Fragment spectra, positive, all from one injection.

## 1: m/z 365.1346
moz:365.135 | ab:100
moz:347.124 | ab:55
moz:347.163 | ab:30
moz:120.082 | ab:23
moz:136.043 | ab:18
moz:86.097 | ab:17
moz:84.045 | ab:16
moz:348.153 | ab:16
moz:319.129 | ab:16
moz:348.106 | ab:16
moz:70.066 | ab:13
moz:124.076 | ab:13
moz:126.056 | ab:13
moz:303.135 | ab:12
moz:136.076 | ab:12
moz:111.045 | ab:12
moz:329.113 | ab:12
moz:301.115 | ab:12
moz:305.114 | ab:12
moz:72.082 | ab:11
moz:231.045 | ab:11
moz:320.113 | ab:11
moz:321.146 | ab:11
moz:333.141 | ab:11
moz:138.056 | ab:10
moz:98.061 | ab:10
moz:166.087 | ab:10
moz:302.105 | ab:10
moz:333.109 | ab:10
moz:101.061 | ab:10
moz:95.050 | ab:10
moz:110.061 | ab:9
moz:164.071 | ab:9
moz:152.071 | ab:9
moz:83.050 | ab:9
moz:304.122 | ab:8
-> Tentative composition C17H21N2O7+. A better scan would help confirm this. Observed at 3.3 min.
Peaks:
70.066 C4H8N+
72.082 C4H10N+
83.050 C5H7O+
84.045 C4H6NO+
86.097 C5H12N+
95.050 C6H7O+
98.061 C5H8NO+
101.061 C5H9O2+
110.061 C6H8NO+
111.045 C6H7O2+
120.082 C8H10N+
124.076 C7H10NO+
126.056 C6H8NO2+
136.076 C8H10NO+
138.056 C7H8NO2+
152.071 C8H10NO2+
164.071 C9H10NO2+
166.087 C9H12NO2+
302.105 C16H16NO5+
321.146 C16H21N2O5+
365.135 precursor

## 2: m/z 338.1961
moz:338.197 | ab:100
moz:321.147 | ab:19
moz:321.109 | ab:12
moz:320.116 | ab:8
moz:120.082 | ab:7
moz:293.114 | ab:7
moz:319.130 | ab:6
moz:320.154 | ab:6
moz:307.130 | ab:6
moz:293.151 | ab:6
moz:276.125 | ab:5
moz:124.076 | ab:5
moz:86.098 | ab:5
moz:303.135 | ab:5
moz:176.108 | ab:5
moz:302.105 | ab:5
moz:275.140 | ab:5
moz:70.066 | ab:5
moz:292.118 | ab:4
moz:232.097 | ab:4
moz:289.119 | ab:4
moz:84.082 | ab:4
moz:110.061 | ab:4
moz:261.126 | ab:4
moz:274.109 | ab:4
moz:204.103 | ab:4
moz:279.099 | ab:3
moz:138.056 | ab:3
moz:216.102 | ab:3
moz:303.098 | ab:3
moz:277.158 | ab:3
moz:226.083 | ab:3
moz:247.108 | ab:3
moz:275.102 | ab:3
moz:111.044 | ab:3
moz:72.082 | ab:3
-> Tentative composition C18H28NO5+. This spectrum alone may not be enough to confirm it. Observed at 3.3 min.

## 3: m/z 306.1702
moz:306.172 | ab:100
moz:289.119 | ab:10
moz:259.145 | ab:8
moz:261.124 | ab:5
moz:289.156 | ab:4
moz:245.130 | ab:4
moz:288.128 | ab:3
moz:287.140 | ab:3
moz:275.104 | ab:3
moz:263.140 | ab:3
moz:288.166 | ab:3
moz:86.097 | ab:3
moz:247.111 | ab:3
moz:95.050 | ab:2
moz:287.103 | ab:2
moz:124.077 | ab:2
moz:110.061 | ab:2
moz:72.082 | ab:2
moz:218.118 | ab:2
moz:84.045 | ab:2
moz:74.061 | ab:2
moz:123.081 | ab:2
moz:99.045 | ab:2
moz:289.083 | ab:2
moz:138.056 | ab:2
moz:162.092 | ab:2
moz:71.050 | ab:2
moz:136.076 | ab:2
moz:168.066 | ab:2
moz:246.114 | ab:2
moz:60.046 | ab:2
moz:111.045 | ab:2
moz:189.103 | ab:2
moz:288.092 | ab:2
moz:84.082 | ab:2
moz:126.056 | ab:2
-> Tentative composition C17H24NO4+. This spectrum alone may not be enough to confirm it. Observed at 3.2 min.

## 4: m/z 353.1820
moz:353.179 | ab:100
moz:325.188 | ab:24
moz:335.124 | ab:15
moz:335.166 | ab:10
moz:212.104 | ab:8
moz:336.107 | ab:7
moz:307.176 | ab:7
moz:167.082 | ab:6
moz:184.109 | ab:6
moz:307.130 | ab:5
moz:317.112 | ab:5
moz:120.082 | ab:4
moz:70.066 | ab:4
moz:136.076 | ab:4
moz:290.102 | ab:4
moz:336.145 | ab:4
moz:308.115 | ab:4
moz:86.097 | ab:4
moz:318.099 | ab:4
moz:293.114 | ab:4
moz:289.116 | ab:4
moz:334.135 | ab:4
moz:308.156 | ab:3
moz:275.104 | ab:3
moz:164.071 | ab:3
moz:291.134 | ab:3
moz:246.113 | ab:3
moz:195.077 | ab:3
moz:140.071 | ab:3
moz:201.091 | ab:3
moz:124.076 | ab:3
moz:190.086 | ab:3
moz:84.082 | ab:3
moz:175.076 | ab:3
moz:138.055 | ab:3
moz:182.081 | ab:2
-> By mass alone: 167.082 C8H11N2O2+, 138.055 C7H8NO2+, 136.076 C8H10NO+, 124.076 C7H10NO+, 120.082 C8H10N+, 86.097 C5H12N+. Commonly read as 136.076 (tyrosine immonium), 120.082 (phenylalanine immonium), 86.097 (leucine or isoleucine immonium), though other structures fit. Observed at 3.3 min.

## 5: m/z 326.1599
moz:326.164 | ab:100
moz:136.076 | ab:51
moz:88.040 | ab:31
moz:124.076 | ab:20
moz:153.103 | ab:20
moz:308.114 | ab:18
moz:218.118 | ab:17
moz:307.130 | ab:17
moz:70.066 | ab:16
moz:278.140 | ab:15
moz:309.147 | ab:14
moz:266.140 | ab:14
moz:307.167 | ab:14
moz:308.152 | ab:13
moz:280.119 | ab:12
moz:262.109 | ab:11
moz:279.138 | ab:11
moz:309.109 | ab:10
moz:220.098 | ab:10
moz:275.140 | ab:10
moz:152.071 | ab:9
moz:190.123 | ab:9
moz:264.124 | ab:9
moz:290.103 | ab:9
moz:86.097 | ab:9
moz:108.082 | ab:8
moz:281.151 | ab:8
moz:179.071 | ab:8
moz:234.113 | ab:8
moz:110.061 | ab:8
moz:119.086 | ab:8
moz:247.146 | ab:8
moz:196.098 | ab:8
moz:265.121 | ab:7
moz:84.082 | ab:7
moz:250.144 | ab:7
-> Tentative composition C16H24NO6+. Observed at 3.4 min.
Peaks:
70.066 C4H8N+
84.082 C5H10N+
86.097 C5H12N+
88.040 C3H6NO2+
108.082 C7H10N+
110.061 C6H8NO+
119.086 C9H11+
124.076 C7H10NO+
136.076 C8H10NO+
152.071 C8H10NO2+
179.071 C10H11O3+
190.123 C12H16NO+
196.098 C10H14NO3+
220.098 C12H14NO3+
250.144 C14H20NO3+
262.109 C14H16NO4+
264.124 C14H18NO4+
266.140 C14H20NO4+
278.140 C15H20NO4+
280.119 C14H18NO5+
308.152 C16H22NO5+
326.164 precursor

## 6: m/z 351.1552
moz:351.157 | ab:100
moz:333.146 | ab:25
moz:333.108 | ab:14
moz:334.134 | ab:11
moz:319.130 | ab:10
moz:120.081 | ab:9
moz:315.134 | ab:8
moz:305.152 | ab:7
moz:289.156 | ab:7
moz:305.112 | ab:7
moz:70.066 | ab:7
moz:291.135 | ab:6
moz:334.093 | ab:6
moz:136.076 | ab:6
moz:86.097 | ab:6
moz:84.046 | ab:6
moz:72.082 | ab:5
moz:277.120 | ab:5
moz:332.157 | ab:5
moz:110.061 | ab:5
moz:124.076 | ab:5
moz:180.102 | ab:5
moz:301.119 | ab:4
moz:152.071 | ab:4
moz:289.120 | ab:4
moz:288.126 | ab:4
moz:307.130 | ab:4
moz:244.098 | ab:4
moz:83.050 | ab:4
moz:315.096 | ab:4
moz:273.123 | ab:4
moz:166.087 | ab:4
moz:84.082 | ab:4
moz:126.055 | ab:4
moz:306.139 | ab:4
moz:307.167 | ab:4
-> C17H23N2O6+; most likely C17H22N2O6 as [M+H]+. No structure assigned. Observed at 3.3 min.
Peaks:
70.066 C4H8N+
72.082 C4H10N+
83.050 C5H7O+
84.046 C4H6NO+
84.082 C5H10N+
86.097 C5H12N+
110.061 C6H8NO+
120.081 C8H10N+
124.076 C7H10NO+
126.055 C6H8NO2+
136.076 C8H10NO+
152.071 C8H10NO2+
166.087 C9H12NO2+
244.098 C14H14NO3+
273.123 C12H19NO6+•
277.120 C14H17N2O4+
288.126 C16H18NO4+
289.120 C15H17N2O4+
289.156 C16H21N2O3+
291.135 C15H19N2O4+
305.152 C16H21N2O4+
307.167 C16H23N2O4+
319.130 C16H19N2O5+
351.157 precursor
Ranked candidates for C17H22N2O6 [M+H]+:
NC1C2C(CC(=O)O)OCC=C3CN4CCC1(C(=O)C(=O)O)C4CC32 (12%)
none of these (88%)

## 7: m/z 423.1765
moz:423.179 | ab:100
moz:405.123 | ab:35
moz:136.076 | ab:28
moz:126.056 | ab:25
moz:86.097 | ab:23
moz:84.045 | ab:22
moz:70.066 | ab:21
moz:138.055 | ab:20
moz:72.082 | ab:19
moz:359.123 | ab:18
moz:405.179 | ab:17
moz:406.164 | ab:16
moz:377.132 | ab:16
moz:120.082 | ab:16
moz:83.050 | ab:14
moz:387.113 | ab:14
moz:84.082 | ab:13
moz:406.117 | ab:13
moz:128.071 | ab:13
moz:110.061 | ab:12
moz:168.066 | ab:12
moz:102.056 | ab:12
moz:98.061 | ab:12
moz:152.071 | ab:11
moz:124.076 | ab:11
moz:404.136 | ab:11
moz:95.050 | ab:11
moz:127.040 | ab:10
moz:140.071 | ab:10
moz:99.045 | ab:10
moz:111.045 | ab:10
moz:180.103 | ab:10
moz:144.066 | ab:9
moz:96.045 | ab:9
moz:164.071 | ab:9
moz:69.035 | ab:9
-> By mass alone: 168.066 C8H10NO3+, 152.071 C8H10NO2+, 144.066 C6H10NO3+, 140.071 C7H10NO2+, 136.076 C8H10NO+, 128.071 C6H10NO2+, 127.040 C6H7O3+, 126.056 C6H8NO2+, 124.076 C7H10NO+, 120.082 C8H10N+, 111.045 C6H7O2+, 110.061 C6H8NO+, 102.056 C4H8NO2+, 99.045 C5H7O2+, 98.061 C5H8NO+, 96.045 C5H6NO+, 95.050 C6H7O+, 84.082 C5H10N+, 84.045 C4H6NO+. Commonly read as 136.076 (tyrosine immonium), 120.082 (phenylalanine immonium), 84.082 (lysine or pipecolate immonium), though other structures fit. Observed at 3.4 min.

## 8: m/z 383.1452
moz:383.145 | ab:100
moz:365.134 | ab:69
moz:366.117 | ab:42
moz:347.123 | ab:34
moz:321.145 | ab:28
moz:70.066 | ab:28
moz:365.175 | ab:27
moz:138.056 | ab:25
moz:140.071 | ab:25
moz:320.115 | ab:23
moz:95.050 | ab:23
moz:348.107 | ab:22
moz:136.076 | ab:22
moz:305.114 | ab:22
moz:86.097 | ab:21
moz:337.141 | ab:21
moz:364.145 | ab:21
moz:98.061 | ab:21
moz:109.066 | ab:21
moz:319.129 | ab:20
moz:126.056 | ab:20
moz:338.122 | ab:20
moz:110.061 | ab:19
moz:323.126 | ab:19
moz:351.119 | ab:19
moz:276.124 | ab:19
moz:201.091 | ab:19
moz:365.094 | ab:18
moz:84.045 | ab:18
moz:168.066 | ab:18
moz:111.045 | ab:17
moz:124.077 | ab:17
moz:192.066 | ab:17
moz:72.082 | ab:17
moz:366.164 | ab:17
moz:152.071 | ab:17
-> Tentative composition C17H23N2O8+. Another ion of the same compound would help confirm this. Observed at 3.3 min.
Peaks:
70.066 C4H8N+
72.082 C4H10N+
84.045 C4H6NO+
86.097 C5H12N+
95.050 C6H7O+
98.061 C5H8NO+
109.066 C7H9O+
110.061 C6H8NO+
111.045 C6H7O2+
124.077 C7H10NO+
126.056 C6H8NO2+
136.076 C8H10NO+
138.056 C7H8NO2+
140.071 C7H10NO2+
152.071 C8H10NO2+
168.066 C8H10NO3+
276.124 C15H18NO4+
319.129 C13H21NO8+•
320.115 C16H18NO6+
323.126 C15H19N2O6+
337.141 C16H21N2O6+
383.145 precursor

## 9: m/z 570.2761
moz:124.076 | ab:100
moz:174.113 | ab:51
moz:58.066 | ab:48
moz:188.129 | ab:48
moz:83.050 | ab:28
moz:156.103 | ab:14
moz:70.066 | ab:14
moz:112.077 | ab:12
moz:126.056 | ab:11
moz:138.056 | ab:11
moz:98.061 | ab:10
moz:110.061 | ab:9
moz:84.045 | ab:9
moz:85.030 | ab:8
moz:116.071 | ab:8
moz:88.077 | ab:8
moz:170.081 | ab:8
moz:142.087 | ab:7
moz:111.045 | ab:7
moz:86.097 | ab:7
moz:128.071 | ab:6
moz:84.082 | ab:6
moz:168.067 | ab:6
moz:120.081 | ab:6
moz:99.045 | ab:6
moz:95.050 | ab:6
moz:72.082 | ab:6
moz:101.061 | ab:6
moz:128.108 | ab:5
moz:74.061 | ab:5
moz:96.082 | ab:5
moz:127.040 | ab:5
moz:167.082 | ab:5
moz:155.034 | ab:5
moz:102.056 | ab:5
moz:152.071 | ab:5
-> Tentative composition C24H44NO14+. Observed at 3.4 min.
Peaks:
58.066 C3H8N+
70.066 C4H8N+
72.082 C4H10N+
74.061 C3H8NO+
83.050 C5H7O+
84.045 C4H6NO+
84.082 C5H10N+
85.030 C4H5O2+
86.097 C5H12N+
88.077 C4H10NO+
95.050 C6H7O+
96.082 C6H10N+
98.061 C5H8NO+
99.045 C5H7O2+
101.061 C5H9O2+
102.056 C4H8NO2+
110.061 C6H8NO+
111.045 C6H7O2+
112.077 C6H10NO+
116.071 C5H10NO2+
120.081 C8H10N+
124.076 C7H10NO+
126.056 C6H8NO2+
127.040 C6H7O3+
128.071 C6H10NO2+
128.108 C7H14NO+
138.056 C7H8NO2+
142.087 C7H12NO2+
152.071 C8H10NO2+
155.034 C7H7O4+
156.103 C8H14NO2+
168.067 C8H10NO3+
174.113 C8H16NO3+
188.129 C9H18NO3+

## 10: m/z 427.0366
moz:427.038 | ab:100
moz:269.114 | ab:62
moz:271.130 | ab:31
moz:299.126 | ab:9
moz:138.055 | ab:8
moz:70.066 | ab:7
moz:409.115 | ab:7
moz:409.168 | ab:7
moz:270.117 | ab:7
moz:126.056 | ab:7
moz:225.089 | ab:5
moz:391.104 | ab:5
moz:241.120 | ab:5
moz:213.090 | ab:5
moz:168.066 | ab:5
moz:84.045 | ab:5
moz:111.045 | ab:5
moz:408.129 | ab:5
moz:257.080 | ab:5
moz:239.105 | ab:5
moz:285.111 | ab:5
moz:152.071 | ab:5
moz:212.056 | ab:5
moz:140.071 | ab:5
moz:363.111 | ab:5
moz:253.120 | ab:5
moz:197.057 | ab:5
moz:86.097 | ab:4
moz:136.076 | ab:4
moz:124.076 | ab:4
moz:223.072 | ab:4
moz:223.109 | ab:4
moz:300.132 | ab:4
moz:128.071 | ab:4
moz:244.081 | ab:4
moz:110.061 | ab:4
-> By mass alone: 152.071 C8H10NO2+, 140.071 C7H10NO2+, 138.055 C7H8NO2+, 128.071 C6H10NO2+, 126.056 C6H8NO2+, 124.076 C7H10NO+, 111.045 C6H7O2+, 110.061 C6H8NO+, 86.097 C5H12N+. Observed at 3.2 min.

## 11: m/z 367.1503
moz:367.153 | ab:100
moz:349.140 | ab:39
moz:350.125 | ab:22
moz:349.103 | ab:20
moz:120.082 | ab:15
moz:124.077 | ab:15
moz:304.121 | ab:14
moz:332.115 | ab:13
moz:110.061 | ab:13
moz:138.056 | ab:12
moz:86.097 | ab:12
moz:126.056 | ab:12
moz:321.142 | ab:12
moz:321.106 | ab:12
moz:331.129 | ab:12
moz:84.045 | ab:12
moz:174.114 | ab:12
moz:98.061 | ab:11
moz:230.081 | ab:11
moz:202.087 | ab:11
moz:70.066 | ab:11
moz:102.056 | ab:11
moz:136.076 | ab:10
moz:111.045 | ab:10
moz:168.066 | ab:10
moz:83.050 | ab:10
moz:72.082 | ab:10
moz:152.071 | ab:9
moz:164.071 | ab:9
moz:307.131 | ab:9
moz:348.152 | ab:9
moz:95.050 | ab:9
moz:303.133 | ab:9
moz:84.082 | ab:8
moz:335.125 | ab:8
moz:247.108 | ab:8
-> Tentative composition C17H23N2O7+. Observed at 3.3 min.
Peaks:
70.066 C4H8N+
72.082 C4H10N+
83.050 C5H7O+
84.045 C4H6NO+
84.082 C5H10N+
86.097 C5H12N+
95.050 C6H7O+
98.061 C5H8NO+
102.056 C4H8NO2+
110.061 C6H8NO+
111.045 C6H7O2+
120.082 C8H10N+
124.077 C7H10NO+
126.056 C6H8NO2+
136.076 C8H10NO+
138.056 C7H8NO2+
152.071 C8H10NO2+
164.071 C9H10NO2+
168.066 C8H10NO3+
174.114 C8H16NO3+
202.087 C12H12NO2+
303.133 C13H21NO7+•
304.121 C16H18NO5+
307.131 C15H19N2O5+
332.115 C17H18NO6+
335.125 C16H19N2O6+
350.125 C17H20NO7+
367.153 precursor

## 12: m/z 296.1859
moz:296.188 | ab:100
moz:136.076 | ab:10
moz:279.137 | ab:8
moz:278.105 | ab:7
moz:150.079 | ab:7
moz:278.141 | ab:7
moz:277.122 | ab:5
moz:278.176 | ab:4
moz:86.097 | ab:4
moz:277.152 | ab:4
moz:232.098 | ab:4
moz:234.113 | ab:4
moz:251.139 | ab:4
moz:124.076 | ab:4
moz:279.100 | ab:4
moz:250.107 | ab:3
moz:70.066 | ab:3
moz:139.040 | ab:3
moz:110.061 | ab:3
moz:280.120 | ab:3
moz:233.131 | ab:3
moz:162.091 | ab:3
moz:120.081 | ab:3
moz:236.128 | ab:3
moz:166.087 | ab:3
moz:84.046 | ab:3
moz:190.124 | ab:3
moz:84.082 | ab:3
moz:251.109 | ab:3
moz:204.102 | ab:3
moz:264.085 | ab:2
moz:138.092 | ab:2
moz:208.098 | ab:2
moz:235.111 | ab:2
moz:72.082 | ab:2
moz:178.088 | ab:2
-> Tentative composition C16H26NO4+. Observed at 3.3 min.

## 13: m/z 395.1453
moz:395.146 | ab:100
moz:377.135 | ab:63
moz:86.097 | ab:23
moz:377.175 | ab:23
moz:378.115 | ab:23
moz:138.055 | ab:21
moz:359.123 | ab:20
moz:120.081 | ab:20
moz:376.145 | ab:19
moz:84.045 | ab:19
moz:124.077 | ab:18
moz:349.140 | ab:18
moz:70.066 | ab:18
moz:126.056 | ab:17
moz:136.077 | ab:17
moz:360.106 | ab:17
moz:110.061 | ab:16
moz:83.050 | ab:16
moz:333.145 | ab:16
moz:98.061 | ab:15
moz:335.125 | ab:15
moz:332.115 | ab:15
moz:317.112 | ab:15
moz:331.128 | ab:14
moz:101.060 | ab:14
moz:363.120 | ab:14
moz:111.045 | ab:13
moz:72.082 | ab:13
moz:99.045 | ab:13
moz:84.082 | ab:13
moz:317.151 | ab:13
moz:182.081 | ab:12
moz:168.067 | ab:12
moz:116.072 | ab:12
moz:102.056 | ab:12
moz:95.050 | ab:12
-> Tentative composition C18H23N2O8+. A better scan would help confirm this. Observed at 3.3 min.
Peaks:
70.066 C4H8N+
72.082 C4H10N+
83.050 C5H7O+
84.045 C4H6NO+
84.082 C5H10N+
86.097 C5H12N+
95.050 C6H7O+
98.061 C5H8NO+
99.045 C5H7O2+
101.060 C5H9O2+
102.056 C4H8NO2+
110.061 C6H8NO+
111.045 C6H7O2+
116.072 C5H10NO2+
120.081 C8H10N+
124.077 C7H10NO+
126.056 C6H8NO2+
136.077 C8H10NO+
138.055 C7H8NO2+
168.067 C8H10NO3+
182.081 C9H12NO3+
317.112 C13H19NO8+•
317.151 C17H21N2O4+
331.128 C14H21NO8+•
332.115 C17H18NO6+
335.125 C16H19N2O6+
395.146 precursor

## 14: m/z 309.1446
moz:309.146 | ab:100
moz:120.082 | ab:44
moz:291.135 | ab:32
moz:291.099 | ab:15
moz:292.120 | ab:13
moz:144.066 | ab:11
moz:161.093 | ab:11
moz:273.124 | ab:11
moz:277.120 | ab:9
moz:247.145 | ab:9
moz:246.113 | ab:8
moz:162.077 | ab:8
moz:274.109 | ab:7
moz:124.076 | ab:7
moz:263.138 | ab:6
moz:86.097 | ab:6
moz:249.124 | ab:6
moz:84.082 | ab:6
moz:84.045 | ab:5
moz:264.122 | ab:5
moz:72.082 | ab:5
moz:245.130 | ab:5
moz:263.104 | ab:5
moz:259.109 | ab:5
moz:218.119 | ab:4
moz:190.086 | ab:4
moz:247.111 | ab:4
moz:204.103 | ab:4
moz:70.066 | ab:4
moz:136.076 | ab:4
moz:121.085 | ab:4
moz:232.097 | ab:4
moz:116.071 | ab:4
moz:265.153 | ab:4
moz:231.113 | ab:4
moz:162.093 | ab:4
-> C15H21N2O5+; most likely C15H20N2O5 as [M+H]+. No structure assigned. Observed at 3.3 min.
Peaks:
70.066 C4H8N+
72.082 C4H10N+
84.045 C4H6NO+
84.082 C5H10N+
86.097 C5H12N+
116.071 C5H10NO2+
120.082 C8H10N+
124.076 C7H10NO+
136.076 C8H10NO+
144.066 C6H10NO3+
161.093 C6H13N2O3+
162.077 C6H12NO4+
162.093 C10H12NO+
204.103 C12H14NO2+
218.119 C13H16NO2+
231.113 C13H15N2O2+
245.130 C14H17N2O2+
247.145 C14H19N2O2+
249.124 C13H17N2O3+
259.109 C14H15N2O3+
263.104 C13H15N2O4+
274.109 C15H16NO4+
277.120 C14H17N2O4+
291.135 C15H19N2O4+
292.120 C15H18NO5+
309.146 precursor

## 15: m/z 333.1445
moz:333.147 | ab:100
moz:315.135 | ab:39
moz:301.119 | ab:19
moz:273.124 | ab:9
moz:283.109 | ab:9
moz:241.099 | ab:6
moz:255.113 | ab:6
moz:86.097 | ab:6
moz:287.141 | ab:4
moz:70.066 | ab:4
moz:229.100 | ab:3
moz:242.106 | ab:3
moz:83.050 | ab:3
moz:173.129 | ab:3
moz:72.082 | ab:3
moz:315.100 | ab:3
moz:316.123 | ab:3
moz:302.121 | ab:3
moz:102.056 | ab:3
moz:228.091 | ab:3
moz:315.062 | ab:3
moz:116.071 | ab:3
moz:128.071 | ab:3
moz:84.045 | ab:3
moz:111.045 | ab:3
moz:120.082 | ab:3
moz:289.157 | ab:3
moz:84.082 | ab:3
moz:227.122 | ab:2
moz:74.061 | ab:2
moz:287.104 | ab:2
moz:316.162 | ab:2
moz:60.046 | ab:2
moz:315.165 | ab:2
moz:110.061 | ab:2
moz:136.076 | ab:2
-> C17H21N2O5+; most likely C17H20N2O5 as [M+H]+. No structure assigned. Observed at 3.4 min.

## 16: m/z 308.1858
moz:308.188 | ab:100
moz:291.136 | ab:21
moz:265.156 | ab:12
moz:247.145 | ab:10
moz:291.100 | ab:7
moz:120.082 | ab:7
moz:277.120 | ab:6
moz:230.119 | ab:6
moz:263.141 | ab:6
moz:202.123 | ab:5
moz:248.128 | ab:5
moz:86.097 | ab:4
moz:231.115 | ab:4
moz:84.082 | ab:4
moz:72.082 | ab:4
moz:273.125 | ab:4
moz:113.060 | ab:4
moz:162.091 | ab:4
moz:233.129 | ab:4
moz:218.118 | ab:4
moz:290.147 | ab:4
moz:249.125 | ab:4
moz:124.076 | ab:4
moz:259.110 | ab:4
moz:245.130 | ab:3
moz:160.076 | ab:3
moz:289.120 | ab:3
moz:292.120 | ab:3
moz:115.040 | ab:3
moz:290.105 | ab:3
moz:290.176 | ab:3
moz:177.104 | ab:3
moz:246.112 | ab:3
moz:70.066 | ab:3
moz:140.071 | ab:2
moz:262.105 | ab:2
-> Tentative composition C17H26NO4+. This spectrum alone may not be enough to confirm it. Observed at 3.4 min.

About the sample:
Listed for the study as a whole: Synechococcus, environmental samples
Mass spectrometer: Q Exactive
Sample metadata: method: Pos mode, MS2
Project: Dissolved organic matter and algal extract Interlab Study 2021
